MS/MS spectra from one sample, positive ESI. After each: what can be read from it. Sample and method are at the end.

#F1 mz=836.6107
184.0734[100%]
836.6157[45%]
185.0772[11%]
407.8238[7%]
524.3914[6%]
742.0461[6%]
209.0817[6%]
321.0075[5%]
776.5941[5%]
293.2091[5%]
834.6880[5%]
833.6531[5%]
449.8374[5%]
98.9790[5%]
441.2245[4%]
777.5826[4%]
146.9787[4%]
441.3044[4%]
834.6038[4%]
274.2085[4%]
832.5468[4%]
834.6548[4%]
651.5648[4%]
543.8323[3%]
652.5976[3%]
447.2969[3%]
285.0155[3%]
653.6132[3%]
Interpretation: Tentatively the lipid PC 40:6 (C48H84NO8P, [M+H]+). The selected precursor is its M+2 isotope peak. RT 8.4 min.

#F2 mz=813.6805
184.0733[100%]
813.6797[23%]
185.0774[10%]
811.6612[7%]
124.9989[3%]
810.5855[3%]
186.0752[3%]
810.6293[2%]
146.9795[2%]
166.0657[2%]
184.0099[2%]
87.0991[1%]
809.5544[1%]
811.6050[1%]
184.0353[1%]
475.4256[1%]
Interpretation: Tentatively the lipid SM 42:2;O2 (C47H93N2O6P, [M+H]+). A better scan would help confirm this. RT 8.5 min.
Peaks:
  184.0733 C5H15NO4P+
  813.6797 C47H94N2O6P+ precursor

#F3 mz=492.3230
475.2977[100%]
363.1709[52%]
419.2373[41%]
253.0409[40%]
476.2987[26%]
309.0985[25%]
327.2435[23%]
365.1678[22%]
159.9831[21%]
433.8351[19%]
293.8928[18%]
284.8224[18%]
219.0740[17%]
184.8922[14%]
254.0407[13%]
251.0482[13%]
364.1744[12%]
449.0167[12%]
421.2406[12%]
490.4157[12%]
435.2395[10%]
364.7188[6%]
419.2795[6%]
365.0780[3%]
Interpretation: Best ion formula, uncertain: C28H47NO4P+. A better scan would help confirm this. RT 8.5 min.

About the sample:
Organism: Homo sapiens
MS platform: maXis
Preparation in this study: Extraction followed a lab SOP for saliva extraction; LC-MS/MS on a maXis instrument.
Study design: Cultures of human cells and their media were analysed by LC-MS on a maXis instrument.
Run details: material: cell culture; method: maXis
Study: Human cell cultures
MassIVE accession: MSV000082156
